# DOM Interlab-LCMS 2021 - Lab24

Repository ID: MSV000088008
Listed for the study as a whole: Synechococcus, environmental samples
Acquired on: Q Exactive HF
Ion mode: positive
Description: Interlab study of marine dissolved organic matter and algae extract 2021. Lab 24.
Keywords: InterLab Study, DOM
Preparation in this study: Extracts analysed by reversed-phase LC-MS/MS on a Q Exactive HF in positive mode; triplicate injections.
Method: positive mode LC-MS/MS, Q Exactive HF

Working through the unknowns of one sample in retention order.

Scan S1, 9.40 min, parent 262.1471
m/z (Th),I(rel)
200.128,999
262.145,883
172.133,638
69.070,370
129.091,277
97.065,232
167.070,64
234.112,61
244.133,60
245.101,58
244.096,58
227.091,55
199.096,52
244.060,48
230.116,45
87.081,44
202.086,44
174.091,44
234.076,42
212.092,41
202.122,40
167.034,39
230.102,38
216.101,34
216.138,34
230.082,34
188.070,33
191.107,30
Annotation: Ranked ion formulas (unconfirmed): C12H24NO3S+ (score 0.92, explains 54%). If right, neutral C12H23NO3S, [M+H]+. If C12H24NO3S+: main product ions: 200.128 C10H18NO3+, 172.133 C9H18NO2+, 129.091 C7H13O2+, 97.065 C6H9O+, 87.081 C5H11O+, 69.070 C5H9+.

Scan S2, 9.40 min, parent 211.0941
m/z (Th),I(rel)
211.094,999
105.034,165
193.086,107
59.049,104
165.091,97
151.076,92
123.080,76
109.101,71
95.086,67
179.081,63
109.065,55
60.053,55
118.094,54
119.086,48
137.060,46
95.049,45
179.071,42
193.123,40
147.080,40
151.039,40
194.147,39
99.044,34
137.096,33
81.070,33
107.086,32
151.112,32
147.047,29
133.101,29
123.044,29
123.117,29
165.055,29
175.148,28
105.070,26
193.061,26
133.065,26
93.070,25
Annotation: Tentative composition C9H16NaO4+. The call may need more than this one scan.
Peaks: m/z 211.094 C9H16NaO4+ (precursor) | m/z 151.076 C9H11O2+ loss of H5NaO2 | m/z 137.096 C9H13O+ loss of H3NaO3 | m/z 137.060 C8H9O2+ loss of CH7NaO2 | m/z 133.065 C9H9O+ loss of H7NaO3 | m/z 123.080 C8H11O+ loss of CH5NaO3 | m/z 123.044 C7H7O2+ loss of C2H9NaO2 | m/z 119.086 C9H11+ loss of H5NaO4 | m/z 109.101 C8H13+ loss of CH3NaO4 | m/z 109.065 C7H9O+ loss of C2H7NaO3 | m/z 107.086 C8H11+ loss of CH5NaO4 | m/z 105.070 C8H9+ loss of CH7NaO4 | m/z 105.034 C7H5O+ loss of C2H11NaO3 | m/z 99.044 C5H7O2+ loss of C4H9NaO2 | m/z 95.086 C7H11+ loss of C2H5NaO4 | m/z 95.049 C6H7O+ loss of C3H9NaO3 | m/z 93.070 C7H9+ loss of C2H7NaO4 | m/z 81.070 C6H9+ loss of C3H7NaO4 | m/z 59.049 C3H7O+ loss of C6H9NaO3

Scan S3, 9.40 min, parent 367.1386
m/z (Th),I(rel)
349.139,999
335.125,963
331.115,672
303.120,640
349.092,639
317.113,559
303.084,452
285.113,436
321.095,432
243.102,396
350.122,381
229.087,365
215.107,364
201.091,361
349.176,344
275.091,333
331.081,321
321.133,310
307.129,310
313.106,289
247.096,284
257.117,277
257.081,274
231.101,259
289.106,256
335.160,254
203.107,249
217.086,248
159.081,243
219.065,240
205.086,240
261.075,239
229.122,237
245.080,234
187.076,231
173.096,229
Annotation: Ion C18H23O8+, likely [M+H]+ of C18H22O8; structure open. This scan alone may not settle the call.
Peaks: m/z 321.133 C17H21O6+ loss of CH2O2 | m/z 313.106 C18H17O5+ loss of 3 H2O | m/z 289.106 C16H17O5+ loss of C2H6O3 | m/z 285.113 C17H17O4+ loss of CH6O4 | m/z 275.091 C15H15O5+ loss of C3H8O3 | m/z 261.075 C14H13O5+ loss of C4H10O3 | m/z 257.117 C16H17O3+ loss of C2H6O5 | m/z 257.081 C15H13O4+ loss of C3H10O4 | m/z 247.096 C14H15O4+ loss of C4H8O4 | m/z 245.080 C14H13O4+ loss of C4H10O4 | m/z 243.102 C15H15O3+ loss of C3H8O5 | m/z 231.101 C14H15O3+ loss of C4H8O5 | m/z 229.122 C15H17O2+ loss of C3H6O6 | m/z 229.087 C14H13O3+ loss of C4H10O5 | m/z 219.065 C12H11O4+ loss of C6H12O4 | m/z 217.086 C13H13O3+ loss of C5H10O5 | m/z 215.107 C14H15O2+ loss of C4H8O6 | m/z 205.086 C12H13O3+ loss of C6H10O5 | m/z 203.107 C13H15O2+ loss of C5H8O6 | m/z 201.091 C13H13O2+ loss of C5H10O6 | m/z 187.076 C12H11O2+ loss of C6H12O6 | m/z 173.096 C12H13O+ loss of C6H10O7 | m/z 159.081 C11H11O+
